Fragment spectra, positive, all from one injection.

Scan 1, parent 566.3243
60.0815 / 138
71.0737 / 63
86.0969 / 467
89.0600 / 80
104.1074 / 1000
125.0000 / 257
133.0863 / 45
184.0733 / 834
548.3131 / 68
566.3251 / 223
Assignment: Likely formula C28H50NO7P ([M+Na]+, ion C28H50NNaO7P+). A better scan would help confirm this. Estimated probability 0.71. It comes off at 6.2 min.
Peak formulas, by exact mass: 60.0815: C3H10N+; 86.0969: C5H12N+; 104.1074: C5H14NO+; 548.3131: C28H48NNaO6P+ (H2O lost); 566.3251: C28H50NNaO7P+ (precursor)

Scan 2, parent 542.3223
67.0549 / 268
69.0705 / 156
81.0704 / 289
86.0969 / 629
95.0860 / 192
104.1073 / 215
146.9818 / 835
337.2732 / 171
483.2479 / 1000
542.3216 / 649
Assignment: Likely the lipid LPC 18:2 (C26H50NO7P, [M+Na]+). Estimated probability 0.85. It comes off at 6.3 min.
Peak formulas, by exact mass: 67.0549: C5H7+; 69.0705: C5H9+; 81.0704: C6H9+; 86.0969: C5H12N+; 95.0860: C7H11+; 104.1073: C5H14NO+; 146.9818: C2H5NaO4P+; 483.2479: C23H41NaO7P+ (C3H9N lost); 542.3216: C26H50NNaO7P+ (precursor)

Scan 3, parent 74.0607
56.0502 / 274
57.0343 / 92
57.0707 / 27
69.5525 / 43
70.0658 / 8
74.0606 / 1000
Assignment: Ion formula probably C3H8NO+. Estimated probability 0.89. It comes off at 6.7 min.
Peak formulas, by exact mass: 56.0502: C3H6N+ (H2O lost); 57.0343: C3H5O+ (NH3 lost); 74.0606: C3H8NO+ (precursor)
Ranked candidates for C3H7NO [M+H]+: 2-aminoprop-2-en-1-ol, C=C(N)CO 15%; N-Methylacetamide, CNC(C)=O 11%; Propanamide, CCC(N)=O 9%; 3-aminoprop-2-en-1-ol, NC=CCO 8%; Aminoacetone, CC(=O)CN 7%; not listed 50%

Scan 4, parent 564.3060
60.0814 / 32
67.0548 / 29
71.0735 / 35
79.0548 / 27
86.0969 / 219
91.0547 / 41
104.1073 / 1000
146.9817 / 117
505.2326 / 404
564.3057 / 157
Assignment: Tentatively the lipid LPC 20:5 (C28H48NO7P, [M+Na]+). Estimated probability 0.51. It comes off at 6.2 min.
Peak formulas, by exact mass: 86.0969: C5H12N+; 91.0547: C7H7+; 104.1073: C5H14NO+; 146.9817: C2H5NaO4P+; 505.2326: C25H39NaO7P+ (C3H9N lost); 564.3057: C28H48NNaO7P+ (precursor)

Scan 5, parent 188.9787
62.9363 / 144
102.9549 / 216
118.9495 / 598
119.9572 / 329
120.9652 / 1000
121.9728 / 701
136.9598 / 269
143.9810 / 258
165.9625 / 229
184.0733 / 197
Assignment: Likely inorganic or metal-containing ion. Estimated probability 0.80. It comes off at 6.6 min.

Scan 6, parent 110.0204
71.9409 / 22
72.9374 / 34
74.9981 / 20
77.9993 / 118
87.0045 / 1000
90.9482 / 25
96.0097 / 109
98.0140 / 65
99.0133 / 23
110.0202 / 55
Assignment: Likely magnesium adduct ion: MgC2H4N3O+. A better scan would help confirm this. Estimated probability 0.90. It comes off at 6.2 min.

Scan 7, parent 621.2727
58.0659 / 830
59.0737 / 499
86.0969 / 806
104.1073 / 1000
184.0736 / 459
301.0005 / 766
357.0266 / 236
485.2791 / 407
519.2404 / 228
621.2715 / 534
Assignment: By mass alone: 104.1073 C5H14NO+, 86.0969 C5H12N+, 58.0659 C3H8N+. No formula scored well. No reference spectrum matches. It comes off at 6.7 min.

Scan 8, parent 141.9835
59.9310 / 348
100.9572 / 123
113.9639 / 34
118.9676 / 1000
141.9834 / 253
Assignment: Likely inorganic or metal-containing ion. A better scan would help confirm this. Estimated probability 0.75. It comes off at 6.3 min.

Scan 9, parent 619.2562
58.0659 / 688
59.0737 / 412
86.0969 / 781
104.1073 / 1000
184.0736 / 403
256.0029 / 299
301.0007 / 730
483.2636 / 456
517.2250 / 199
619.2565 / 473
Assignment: By mass alone: 104.1073 C5H14NO+, 86.0969 C5H12N+, 58.0659 C3H8N+. No formula scored well. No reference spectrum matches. It comes off at 6.4 min.

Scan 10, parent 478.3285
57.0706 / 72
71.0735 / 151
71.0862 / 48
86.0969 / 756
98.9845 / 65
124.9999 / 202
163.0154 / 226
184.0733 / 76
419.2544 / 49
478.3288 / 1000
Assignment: Likely the lipid LPC 16:0 (C24H50NO7P, [M+H-H2O]+). Estimated probability 0.80. It comes off at 6.6 min.
Peak formulas, by exact mass: 57.0706: C4H9+; 71.0862: C5H11+; 86.0969: C5H12N+; 98.9845: H4O4P+; 124.9999: C2H6O4P+; 163.0154: C5H8O4P+; 184.0733: C5H15NO4P+; 478.3288: C24H49NO6P+ (precursor)

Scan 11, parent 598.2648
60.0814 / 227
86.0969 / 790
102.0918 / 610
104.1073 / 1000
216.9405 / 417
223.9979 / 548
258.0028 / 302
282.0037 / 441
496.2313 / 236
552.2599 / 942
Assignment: Neutral losses: CH2O2 to 552.2599. By mass alone: 104.1073 C5H14NO+, 102.0918 C5H12NO+, 86.0969 C5H12N+, 60.0814 C3H10N+. No formula scored well. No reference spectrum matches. It comes off at 6.6 min.

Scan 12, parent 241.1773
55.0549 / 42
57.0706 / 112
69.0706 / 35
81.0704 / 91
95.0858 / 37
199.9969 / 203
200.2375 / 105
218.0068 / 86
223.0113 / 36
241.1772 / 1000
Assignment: Ion formula probably C12H26NaO3+. It comes off at 6.3 min.

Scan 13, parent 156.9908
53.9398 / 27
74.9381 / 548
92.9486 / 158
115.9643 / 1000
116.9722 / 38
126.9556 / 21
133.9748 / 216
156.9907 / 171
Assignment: Likely inorganic or metal-containing ion. Estimated probability 0.80. It comes off at 6.4 min.

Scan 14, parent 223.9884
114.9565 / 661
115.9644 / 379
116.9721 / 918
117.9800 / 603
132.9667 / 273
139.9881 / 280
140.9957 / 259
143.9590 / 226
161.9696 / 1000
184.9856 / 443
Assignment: Likely inorganic or metal-containing ion. Estimated probability 0.80. It comes off at 6.2 min.

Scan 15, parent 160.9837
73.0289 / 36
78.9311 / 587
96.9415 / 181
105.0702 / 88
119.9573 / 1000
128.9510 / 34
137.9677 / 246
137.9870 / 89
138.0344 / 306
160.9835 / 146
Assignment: Likely inorganic or metal-containing ion. Estimated probability 0.80. It comes off at 6.3 min.

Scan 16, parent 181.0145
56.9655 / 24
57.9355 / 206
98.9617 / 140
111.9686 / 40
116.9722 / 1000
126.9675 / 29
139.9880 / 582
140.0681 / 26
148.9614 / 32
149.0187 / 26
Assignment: Likely inorganic or metal-containing ion. Estimated probability 0.80. It comes off at 6.6 min.

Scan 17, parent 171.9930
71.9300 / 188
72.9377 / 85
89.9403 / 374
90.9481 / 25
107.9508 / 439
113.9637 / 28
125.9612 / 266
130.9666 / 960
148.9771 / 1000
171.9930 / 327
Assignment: Likely inorganic or metal-containing ion. Estimated probability 0.80. It comes off at 6.3 min.

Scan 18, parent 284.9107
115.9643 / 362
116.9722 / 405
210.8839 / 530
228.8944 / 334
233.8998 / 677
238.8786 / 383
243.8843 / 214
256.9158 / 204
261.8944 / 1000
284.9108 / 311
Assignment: Likely inorganic or metal-containing ion. Estimated probability 0.80. It comes off at 6.6 min.

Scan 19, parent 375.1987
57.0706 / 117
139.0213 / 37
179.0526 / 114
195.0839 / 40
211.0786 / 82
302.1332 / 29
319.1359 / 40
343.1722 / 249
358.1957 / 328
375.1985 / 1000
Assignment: Likely iron adduct ion: FeC18H38NOCl+. Estimated probability 0.62. It comes off at 6.2 min.

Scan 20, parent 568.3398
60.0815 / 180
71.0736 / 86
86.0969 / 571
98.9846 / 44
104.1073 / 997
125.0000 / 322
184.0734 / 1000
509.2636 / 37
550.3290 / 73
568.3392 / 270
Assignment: Tentatively the lipid LPC 22:6 (C30H50NO7P, [M+H]+). Estimated probability 0.55. It comes off at 6.5 min.
Peak formulas, by exact mass: 60.0815: C3H10N+; 86.0969: C5H12N+; 98.9846: H4O4P+; 104.1073: C5H14NO+; 125.0000: C2H6O4P+; 184.0734: C5H15NO4P+; 550.3290: C30H49NO6P+ (H2O lost); 568.3392: C30H51NO7P+ (precursor)

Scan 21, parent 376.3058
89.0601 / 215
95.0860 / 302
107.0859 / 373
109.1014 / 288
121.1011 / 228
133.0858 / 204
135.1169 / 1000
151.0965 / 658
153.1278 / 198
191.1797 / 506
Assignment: Likely formula C20H38O5 ([M+NH4]+, ion C20H42NO5+). Estimated probability 0.89. It comes off at 6.1 min.
Peak formulas, by exact mass: 95.0860: C7H11+; 107.0859: C8H11+; 109.1014: C8H13+; 121.1011: C9H13+; 135.1169: C10H15+; 151.0965: C6H15O4+; 153.1278: C10H17O+; 191.1797: C14H23+

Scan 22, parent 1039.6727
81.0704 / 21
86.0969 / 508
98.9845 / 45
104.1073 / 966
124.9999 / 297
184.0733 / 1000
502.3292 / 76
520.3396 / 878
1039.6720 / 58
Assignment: Ion formula probably C52H101N2O14P2+. Estimated probability 0.80. It comes off at 6.4 min.
Peak formulas, by exact mass: 86.0969: C5H12N+; 98.9845: H4O4P+; 104.1073: C5H14NO+; 124.9999: C2H6O4P+; 184.0733: C5H15NO4P+; 502.3292: C26H49NO6P+; 1039.6720: C52H101N2O14P2+ (precursor)

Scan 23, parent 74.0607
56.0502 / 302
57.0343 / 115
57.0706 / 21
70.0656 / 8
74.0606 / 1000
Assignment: Ion formula probably C3H8NO+. Estimated probability 0.89. It comes off at 6.3 min.
Peak formulas, by exact mass: 56.0502: C3H6N+ (H2O lost); 57.0343: C3H5O+ (NH3 lost); 74.0606: C3H8NO+ (precursor)
Ranked candidates for C3H7NO [M+H]+: 2-aminoprop-2-en-1-ol, C=C(N)CO 15%; N-Methylacetamide, CNC(C)=O 11%; Propanamide, CCC(N)=O 9%; 3-aminoprop-2-en-1-ol, NC=CCO 8%; Aminoacetone, CC(=O)CN 7%; not listed 50%

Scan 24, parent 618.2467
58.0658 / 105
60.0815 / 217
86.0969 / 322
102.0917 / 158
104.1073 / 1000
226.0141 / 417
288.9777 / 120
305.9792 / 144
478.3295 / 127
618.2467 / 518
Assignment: By mass alone: 104.1073 C5H14NO+, 102.0917 C5H12NO+, 86.0969 C5H12N+, 60.0815 C3H10N+, 58.0658 C3H8N+. No formula scored well. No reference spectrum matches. It comes off at 6.6 min.

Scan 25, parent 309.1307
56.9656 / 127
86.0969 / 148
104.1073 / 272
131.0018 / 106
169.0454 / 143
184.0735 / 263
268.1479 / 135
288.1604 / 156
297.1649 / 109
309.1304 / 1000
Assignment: By mass alone: 104.1073 C5H14NO+, 86.0969 C5H12N+. No formula scored well. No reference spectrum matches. It comes off at 6.7 min.

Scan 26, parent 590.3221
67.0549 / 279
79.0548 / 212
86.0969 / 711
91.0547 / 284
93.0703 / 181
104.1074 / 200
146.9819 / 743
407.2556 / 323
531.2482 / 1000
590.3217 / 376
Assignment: Tentatively the lipid LPC 22:6 (C30H50NO7P, [M+Na]+). Estimated probability 0.60. It comes off at 6.4 min.
Peak formulas, by exact mass: 67.0549: C5H7+; 79.0548: C6H7+; 86.0969: C5H12N+; 91.0547: C7H7+; 93.0703: C7H9+; 104.1074: C5H14NO+; 146.9819: C2H5NaO4P+; 531.2482: C27H41NaO7P+ (C3H9N lost); 590.3217: C30H50NNaO7P+ (precursor)

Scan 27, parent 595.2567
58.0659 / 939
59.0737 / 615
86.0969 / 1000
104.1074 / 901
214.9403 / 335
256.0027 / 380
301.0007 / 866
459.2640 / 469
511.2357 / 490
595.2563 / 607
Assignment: By mass alone: 104.1074 C5H14NO+, 86.0969 C5H12N+, 58.0659 C3H8N+. No formula scored well. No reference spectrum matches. It comes off at 6.6 min.

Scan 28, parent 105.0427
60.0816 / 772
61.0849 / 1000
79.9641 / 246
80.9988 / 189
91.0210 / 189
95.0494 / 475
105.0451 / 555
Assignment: No formula scored well. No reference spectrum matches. It comes off at 6.5 min.

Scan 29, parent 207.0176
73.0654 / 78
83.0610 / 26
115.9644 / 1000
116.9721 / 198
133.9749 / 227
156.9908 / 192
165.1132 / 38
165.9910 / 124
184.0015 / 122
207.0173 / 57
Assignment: Likely inorganic or metal-containing ion. Estimated probability 0.80. It comes off at 6.7 min.

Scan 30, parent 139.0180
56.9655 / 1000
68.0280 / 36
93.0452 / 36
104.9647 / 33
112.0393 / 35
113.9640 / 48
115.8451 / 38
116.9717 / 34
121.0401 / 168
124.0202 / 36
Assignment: Likely calcium adduct ion: CaC4H7N2O+. A better scan would help confirm this. Estimated probability 0.90. It comes off at 6.4 min.

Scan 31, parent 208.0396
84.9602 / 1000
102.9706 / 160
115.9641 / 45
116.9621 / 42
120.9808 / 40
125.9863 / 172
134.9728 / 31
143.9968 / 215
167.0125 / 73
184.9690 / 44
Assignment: Likely calcium adduct ion: CaC7H10N3O2+. Estimated probability 0.80. It comes off at 6.3 min.

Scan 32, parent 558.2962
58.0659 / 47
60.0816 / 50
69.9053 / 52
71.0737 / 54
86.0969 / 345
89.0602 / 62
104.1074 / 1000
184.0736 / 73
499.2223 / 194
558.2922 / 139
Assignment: Tentatively the lipid LPC 18:2 (C26H50NO7P, [M+K]+). Estimated probability 0.57. It comes off at 6.4 min.
Peak formulas, by exact mass: 58.0659: C3H8N+; 60.0816: C3H10N+; 86.0969: C5H12N+; 104.1074: C5H14NO+; 499.2223: C23H41KO7P+ (C3H9N lost); 558.2922: C26H50KNO7P+ (precursor)

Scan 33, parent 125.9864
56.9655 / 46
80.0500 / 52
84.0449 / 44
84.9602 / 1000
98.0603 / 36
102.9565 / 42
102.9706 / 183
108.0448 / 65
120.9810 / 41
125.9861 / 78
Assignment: Likely calcium adduct ion: CaC3H4NO2+. Estimated probability 0.65. It comes off at 6.5 min.

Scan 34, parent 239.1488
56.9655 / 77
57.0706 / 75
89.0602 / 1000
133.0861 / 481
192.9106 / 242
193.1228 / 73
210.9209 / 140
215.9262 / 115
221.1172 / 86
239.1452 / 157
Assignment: Likely pentaethylene glycol, OCCOCCOCCOCCOCCO (C10H22O6, [M+H]+). Class: Organooxygen compounds. Estimated probability 0.89. It comes off at 6.3 min.
Peak formulas, by exact mass: 57.0706: C4H9+; 89.0602: C4H9O2+; 133.0861: C6H13O3+
Ranked candidates for C10H22O6 [M+H]+: pentaethylene glycol, OCCOCCOCCOCCOCCO 89%; not listed 11%

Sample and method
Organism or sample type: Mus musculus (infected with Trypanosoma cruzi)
MS platform: Q Exactive
Health: acute Chagas disease
Method: polar C18, positive mode, Q Exactive
Extract: methanol (100%)
Material: blood plasma
Latitude and longitude as deposited: 35.19 N, 97.44 W
Treatment: untreated
Dataset: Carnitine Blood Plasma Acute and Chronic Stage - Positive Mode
